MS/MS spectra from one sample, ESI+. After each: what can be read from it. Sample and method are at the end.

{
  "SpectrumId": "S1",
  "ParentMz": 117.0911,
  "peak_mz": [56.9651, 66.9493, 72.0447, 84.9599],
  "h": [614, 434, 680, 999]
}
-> Likely formula C6H12O2 ([M+H]+, ion C6H13O2+). Some main peaks are unassigned, so the spectrum may be mixed. The spectrum may be mixed. Elutes at 3.4 min. CE 35.

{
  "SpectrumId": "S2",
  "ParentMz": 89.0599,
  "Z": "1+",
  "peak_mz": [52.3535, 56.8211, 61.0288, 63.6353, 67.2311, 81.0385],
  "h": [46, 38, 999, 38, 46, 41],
  "ann": ["", "", "C2H5O2+ (C2H4 lost)", "", "", ""]
}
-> [M+H]+ of C4H8O2; best candidate, uncertain: Ethyl acetate, CCOC(C)=O. A better scan would help confirm this. Elutes at 3.2 min. CE 35.
Possible structures for C4H8O2 [M+H]+ (probability): Ethyl acetate, CCOC(C)=O (0.54); Isopropyl formate, CC(C)OC=O (0.07); 1,3-Dioxane, C1COCOC1 (0.03); something else (0.36)

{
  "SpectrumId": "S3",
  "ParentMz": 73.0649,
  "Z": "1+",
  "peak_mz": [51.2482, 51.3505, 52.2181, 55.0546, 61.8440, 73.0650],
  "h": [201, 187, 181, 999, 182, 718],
  "ann": ["", "", "", "C4H7+ (H2O lost)", "", "C4H9O+ precursor"]
}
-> Composition C4H9O+; not identified further. A better scan would help confirm this. Elutes at 3.3 min. CE 35.
Possible structures for C4H8O [M+H]+ (probability): 2-methylpropanal, CC(C)C=O (0.13); Butanone, CCC(C)=O (0.07); Butanal, CCCC=O (0.03); something else (0.77)

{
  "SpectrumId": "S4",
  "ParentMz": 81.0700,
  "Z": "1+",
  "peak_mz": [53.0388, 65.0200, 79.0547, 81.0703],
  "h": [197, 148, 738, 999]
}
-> Composition C6H9+; not identified further. Elutes at 3.3 min. CE 35.

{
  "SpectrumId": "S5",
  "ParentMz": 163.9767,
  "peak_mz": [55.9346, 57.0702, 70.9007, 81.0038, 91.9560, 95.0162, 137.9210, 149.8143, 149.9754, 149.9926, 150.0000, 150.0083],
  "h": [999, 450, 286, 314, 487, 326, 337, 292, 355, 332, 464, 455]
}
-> Likely inorganic or metal-containing ion. A better scan would help confirm this. Elutes at 3.3 min. CE 35.

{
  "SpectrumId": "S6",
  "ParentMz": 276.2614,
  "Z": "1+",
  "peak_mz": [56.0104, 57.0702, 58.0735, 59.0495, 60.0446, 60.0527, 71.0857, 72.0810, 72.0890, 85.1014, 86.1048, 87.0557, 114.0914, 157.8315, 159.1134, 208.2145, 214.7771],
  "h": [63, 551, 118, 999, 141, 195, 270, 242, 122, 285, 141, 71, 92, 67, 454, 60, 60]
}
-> Likely formula C16H34O3 ([M+H]+, ion C16H35O3+). The selected precursor is its M+1 isotope peak. Elutes at 3.4 min. CE 35.

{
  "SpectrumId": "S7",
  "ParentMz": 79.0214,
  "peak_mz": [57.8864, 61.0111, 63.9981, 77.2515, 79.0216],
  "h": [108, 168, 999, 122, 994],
  "ann": ["", "C2H5S+ (H2O lost)", "", "", "C2H7OS+ precursor"]
}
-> Dimethyl sulfoxide, C[S+](C)[O-]; C2H6OS, [M+H]+. No standard was run. Elutes at 3.3 min. CE 35.
Possible structures for C2H6OS [M+H]+ (probability): Dimethyl sulfoxide, C[S+](C)[O-] (0.90); something else (0.10)

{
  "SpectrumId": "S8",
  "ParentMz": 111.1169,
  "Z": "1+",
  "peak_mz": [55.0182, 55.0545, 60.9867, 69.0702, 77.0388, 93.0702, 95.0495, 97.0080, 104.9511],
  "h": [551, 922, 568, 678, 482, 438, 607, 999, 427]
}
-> Composition C8H15+; not identified further. Some main peaks are unassigned, so the spectrum may be mixed. The spectrum may be mixed. Elutes at 3.4 min. CE 35.

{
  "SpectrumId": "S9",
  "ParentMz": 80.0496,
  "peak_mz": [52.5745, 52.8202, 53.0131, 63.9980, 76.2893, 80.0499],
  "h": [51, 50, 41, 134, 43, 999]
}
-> Composition C5H6N+; not identified further. A better scan would help confirm this. Elutes at 3.4 min. CE 35.

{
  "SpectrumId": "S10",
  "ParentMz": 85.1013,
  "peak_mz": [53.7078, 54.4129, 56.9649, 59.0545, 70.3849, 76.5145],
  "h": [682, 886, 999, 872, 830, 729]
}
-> Ion formula probably C6H13+. A better scan would help confirm this. Some main peaks are unassigned, so the spectrum may be mixed. The spectrum may be mixed. Elutes at 3.3 min. CE 35.

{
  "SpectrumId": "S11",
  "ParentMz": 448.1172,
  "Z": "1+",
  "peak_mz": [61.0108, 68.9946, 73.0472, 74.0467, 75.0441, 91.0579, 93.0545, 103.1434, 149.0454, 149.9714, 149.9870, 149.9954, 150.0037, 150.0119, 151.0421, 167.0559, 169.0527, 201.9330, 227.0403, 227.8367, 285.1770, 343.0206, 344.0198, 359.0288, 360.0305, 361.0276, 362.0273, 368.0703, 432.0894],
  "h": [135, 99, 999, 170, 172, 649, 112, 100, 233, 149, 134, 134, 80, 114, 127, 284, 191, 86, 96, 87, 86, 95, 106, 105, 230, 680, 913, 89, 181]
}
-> Likely metal adduct ion. Elutes at 3.3 min. CE 35.

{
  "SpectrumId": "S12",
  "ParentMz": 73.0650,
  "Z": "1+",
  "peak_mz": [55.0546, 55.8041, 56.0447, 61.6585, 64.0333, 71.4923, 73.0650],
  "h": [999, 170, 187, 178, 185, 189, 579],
  "ann": ["C4H7+ (H2O lost)", "", "", "", "", "", "C4H9O+ precursor"]
}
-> Composition C4H9O+; not identified further. Elutes at 3.4 min. CE 35.
Possible structures for C4H8O [M+H]+ (probability): 2-methylpropanal, CC(C)C=O (0.33); Butanone, CCC(C)=O (0.12); Butanal, CCCC=O (0.08); something else (0.47)

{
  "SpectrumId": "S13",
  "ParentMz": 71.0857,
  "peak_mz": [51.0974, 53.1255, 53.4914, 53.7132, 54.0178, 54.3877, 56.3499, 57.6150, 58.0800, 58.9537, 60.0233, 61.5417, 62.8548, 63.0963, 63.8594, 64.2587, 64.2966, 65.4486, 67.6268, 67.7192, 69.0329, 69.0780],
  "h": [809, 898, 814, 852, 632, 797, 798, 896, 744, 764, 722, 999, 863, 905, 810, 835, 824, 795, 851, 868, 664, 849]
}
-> Composition C5H11+; not identified further. May be an in-source fragment. Some main peaks are unassigned, so the spectrum may be mixed. Elutes at 3.3 min. CE 35.

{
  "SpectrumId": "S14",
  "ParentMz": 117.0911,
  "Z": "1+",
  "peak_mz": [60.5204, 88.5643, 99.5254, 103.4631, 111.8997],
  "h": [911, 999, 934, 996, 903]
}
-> Composition C6H13O2+; not identified further. A better scan would help confirm this. Some main peaks are unassigned, so the spectrum may be mixed. The spectrum may be mixed. Elutes at 3.3 min. CE 35.

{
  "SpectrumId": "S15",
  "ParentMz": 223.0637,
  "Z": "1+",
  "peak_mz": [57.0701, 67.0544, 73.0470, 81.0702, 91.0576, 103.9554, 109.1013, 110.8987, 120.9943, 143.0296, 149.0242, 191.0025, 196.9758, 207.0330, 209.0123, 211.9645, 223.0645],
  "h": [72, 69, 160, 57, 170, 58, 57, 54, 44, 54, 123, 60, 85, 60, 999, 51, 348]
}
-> Likely metal adduct ion. Elutes at 3.4 min. CE 35.

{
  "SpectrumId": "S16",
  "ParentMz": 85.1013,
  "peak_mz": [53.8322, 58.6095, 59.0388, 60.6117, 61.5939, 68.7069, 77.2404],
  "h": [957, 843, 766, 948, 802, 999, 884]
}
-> Composition C6H13+; not identified further. A better scan would help confirm this. Some main peaks are unassigned, so the spectrum may be mixed. The spectrum may be mixed. Elutes at 3.4 min. CE 35.

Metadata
Sample origin: Vibrio cholerae
Instrument: Thermo Fusion Orbitrap
Material: bacterial cells
Strain: N16961 background
Method: rp pos
Sample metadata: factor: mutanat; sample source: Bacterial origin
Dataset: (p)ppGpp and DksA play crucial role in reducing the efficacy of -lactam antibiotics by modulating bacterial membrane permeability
